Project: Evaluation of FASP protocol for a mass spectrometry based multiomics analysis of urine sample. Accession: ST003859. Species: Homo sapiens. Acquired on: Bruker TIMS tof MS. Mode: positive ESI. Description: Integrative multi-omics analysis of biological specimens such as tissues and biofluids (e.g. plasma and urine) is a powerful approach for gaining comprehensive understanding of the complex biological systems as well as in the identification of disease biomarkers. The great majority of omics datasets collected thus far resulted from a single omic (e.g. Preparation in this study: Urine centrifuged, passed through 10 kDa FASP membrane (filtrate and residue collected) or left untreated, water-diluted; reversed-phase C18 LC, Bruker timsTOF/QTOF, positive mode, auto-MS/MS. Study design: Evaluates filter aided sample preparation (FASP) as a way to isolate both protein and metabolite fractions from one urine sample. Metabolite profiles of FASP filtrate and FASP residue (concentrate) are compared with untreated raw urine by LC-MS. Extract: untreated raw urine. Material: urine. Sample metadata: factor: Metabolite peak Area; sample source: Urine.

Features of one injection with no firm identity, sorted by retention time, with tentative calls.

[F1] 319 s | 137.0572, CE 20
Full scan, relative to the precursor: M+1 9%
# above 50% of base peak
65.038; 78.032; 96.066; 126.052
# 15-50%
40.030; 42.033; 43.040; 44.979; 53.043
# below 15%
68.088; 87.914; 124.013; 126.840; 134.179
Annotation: Ion formula C8H9O2+; adduct and structure open. A better scan would help confirm this. Some main peaks are unassigned, so the spectrum may be mixed.

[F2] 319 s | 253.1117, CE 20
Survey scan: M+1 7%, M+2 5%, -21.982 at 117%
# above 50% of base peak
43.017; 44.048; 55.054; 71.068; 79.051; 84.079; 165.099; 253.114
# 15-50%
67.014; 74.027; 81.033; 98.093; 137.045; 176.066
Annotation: Fragments with one fitting formula: 84.079 C5H10N+, 55.054 C4H7+, 44.048 C2H6N+, 43.017 C2H3O+. Commonly read as 84.079 (lysine or pipecolate immonium), though other structures fit. Formula: undetermined. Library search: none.

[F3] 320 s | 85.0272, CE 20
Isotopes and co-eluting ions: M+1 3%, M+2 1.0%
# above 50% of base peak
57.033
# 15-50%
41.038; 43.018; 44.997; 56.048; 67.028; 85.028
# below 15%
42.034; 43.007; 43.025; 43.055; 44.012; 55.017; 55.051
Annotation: Tentative composition C4H5O2+.
Annotated peaks: 85.028 = C4H5O2+ (precursor) | 57.033 = C3H5O+ (CO lost) | 55.017 = C3H3O+ (CH2O lost) | 44.997 = CHO2+ (C3H4 lost) | 43.018 = C2H3O+ (C2H2O lost) | 41.038 = C3H5+ (CO2 lost)

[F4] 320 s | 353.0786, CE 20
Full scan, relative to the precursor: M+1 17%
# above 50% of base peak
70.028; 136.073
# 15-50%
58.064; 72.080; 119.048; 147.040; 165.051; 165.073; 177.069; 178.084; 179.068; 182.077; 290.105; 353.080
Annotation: Fragments with one fitting formula: 72.080 C4H10N+, 70.028 C3H4NO+, 58.064 C3H8N+. Tentative formulas, best first: C15H17N2O6S+ (score 0.33, explains 80%). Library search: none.

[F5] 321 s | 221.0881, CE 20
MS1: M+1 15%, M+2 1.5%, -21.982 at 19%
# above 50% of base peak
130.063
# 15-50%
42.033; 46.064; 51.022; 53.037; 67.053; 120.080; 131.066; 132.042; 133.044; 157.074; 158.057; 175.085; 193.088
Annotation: Likely formula C9H14N2O3 ([M+Na]+, ion C9H14N2NaO3+). This ion alone may not settle the call.
Annotated peaks: 175.085 = C8H12N2NaO+ (CH2O2 lost) | 158.057 = C8H9NNaO+ (CH5NO2 lost) | 157.074 = C8H10N2Na+ (CH2O2 + H2O lost) | 120.080 = C8H10N+ | 51.022 = C4H3+ | 46.064 = C2H8N+ | 42.033 = C2H4N+

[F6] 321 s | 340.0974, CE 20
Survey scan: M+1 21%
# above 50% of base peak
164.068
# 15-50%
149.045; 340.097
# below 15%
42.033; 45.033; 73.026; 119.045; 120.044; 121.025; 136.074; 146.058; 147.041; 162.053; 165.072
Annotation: Likely formula C15H17NO8 ([M+H]+, ion C15H18NO8+).
Annotated peaks: 340.097 = C15H18NO8+ (precursor) | 162.053 = C9H8NO2+ | 149.045 = C5H9O5+ | 146.058 = C9H8NO+ | 136.074 = C8H10NO+ | 120.044 = C7H6NO+ | 73.026 = C3H5O2+ | 45.033 = C2H5O+ | 42.033 = C2H4N+

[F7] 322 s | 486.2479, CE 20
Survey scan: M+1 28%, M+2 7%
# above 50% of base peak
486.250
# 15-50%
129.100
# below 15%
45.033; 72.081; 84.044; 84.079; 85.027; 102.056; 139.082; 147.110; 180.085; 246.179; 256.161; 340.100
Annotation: Tentative composition C21H36N5O8+. A better scan would help confirm this.
Annotated peaks: 486.250 = C21H36N5O8+ (precursor) | 340.100 = C15H18NO8+ | 256.161 = C7H22N5O5+ | 246.179 = C11H24N3O3+ | 102.056 = C4H8NO2+ | 85.027 = C4H5O2+ | 84.079 = C5H10N+ | 84.044 = C4H6NO+ | 72.081 = C4H10N+ | 45.033 = C2H5O+

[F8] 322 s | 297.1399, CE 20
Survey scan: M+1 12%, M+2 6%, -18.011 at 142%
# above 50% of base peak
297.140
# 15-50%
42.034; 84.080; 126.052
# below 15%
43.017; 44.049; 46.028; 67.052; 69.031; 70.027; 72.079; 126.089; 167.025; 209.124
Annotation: Tentative composition C14H21N2O5+. This ion alone may not settle the call.
Annotated peaks: 297.140 = C14H21N2O5+ (precursor) | 126.089 = C7H12NO+ | 84.080 = C5H10N+ | 72.079 = C4H10N+ | 70.027 = C3H4NO+ | 67.052 = C5H7+ | 46.028 = CH4NO+ | 44.049 = C2H6N+ | 43.017 = C2H3O+ | 42.034 = C2H4N+
